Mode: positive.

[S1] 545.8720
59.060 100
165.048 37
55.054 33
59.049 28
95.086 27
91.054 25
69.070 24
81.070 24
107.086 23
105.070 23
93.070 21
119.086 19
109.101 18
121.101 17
Low-mass fragments fit 121.101 C9H13+, 119.086 C9H11+, 109.101 C8H13+, 107.086 C8H11+, 105.070 C8H9+, 95.086 C7H11+, 93.070 C7H9+, 91.054 C7H7+, 81.070 C6H9+, 69.070 C5H9+, 59.060 C2H7N2+, 59.049 C3H7O+, 55.054 C4H7+. It comes off at 12.7 min.

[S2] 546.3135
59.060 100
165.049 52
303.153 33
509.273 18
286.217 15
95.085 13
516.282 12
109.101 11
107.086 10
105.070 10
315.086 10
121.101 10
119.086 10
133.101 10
Low-mass fragments fit 121.101 C9H13+, 119.086 C9H11+, 109.101 C8H13+, 107.086 C8H11+, 105.070 C8H9+, 95.085 C7H11+, 59.060 C2H7N2+. It comes off at 12.7 min.

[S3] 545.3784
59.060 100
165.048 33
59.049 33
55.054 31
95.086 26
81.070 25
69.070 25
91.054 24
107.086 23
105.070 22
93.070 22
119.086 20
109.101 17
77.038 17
Ion formula probably C28H53N2O8+. The call may need more than this one scan. (p = 0.58). It comes off at 12.7 min.
Peaks: 55.054 C4H7+ | 59.049 C3H7O+ | 59.060 C2H7N2+ | 69.070 C5H9+ | 77.038 C6H5+ | 81.070 C6H9+ | 91.054 C7H7+ | 93.070 C7H9+ | 95.086 C7H11+ | 105.070 C8H9+ | 107.086 C8H11+ | 109.101 C8H13+ | 119.086 C9H11+

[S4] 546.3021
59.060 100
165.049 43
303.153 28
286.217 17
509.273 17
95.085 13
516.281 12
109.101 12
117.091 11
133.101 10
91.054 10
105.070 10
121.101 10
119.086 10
Low-mass fragments fit 121.101 C9H13+, 119.086 C9H11+, 117.091 C6H13O2+, 109.101 C8H13+, 105.070 C8H9+, 95.085 C7H11+, 91.054 C7H7+, 59.060 C2H7N2+. It comes off at 12.7 min.

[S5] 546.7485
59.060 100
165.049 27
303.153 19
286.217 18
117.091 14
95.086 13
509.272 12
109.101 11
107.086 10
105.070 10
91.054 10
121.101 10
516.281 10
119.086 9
Low-mass fragments fit 121.101 C9H13+, 119.086 C9H11+, 117.091 C6H13O2+, 109.101 C8H13+, 107.086 C8H11+, 105.070 C8H9+, 95.086 C7H11+, 91.054 C7H7+, 59.060 C2H7N2+. It comes off at 12.7 min.

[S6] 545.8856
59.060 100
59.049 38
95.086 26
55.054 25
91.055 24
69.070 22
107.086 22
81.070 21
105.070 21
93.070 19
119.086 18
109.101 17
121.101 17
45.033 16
Low-mass fragments fit 121.101 C9H13+, 119.086 C9H11+, 109.101 C8H13+, 107.086 C8H11+, 105.070 C8H9+, 95.086 C7H11+, 93.070 C7H9+, 91.055 C7H7+, 81.070 C6H9+, 69.070 C5H9+, 59.060 C2H7N2+, 59.049 C3H7O+, 55.054 C4H7+. It comes off at 12.8 min.

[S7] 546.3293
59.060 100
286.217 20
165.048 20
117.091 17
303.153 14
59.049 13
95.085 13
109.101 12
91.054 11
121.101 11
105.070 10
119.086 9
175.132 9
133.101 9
Low-mass fragments fit 121.101 C9H13+, 119.086 C9H11+, 117.091 C6H13O2+, 109.101 C8H13+, 105.070 C8H9+, 95.085 C7H11+, 91.054 C7H7+, 59.060 C2H7N2+, 59.049 C3H7O+. It comes off at 12.8 min.

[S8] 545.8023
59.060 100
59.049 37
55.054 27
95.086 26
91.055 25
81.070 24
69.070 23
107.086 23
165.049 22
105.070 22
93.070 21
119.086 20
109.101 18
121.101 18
Low-mass fragments fit 121.101 C9H13+, 119.086 C9H11+, 109.101 C8H13+, 107.086 C8H11+, 105.070 C8H9+, 95.086 C7H11+, 93.070 C7H9+, 91.055 C7H7+, 81.070 C6H9+, 69.070 C5H9+, 59.060 C2H7N2+, 59.049 C3H7O+, 55.054 C4H7+. It comes off at 12.7 min.

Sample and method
Study organism: Water
Sample: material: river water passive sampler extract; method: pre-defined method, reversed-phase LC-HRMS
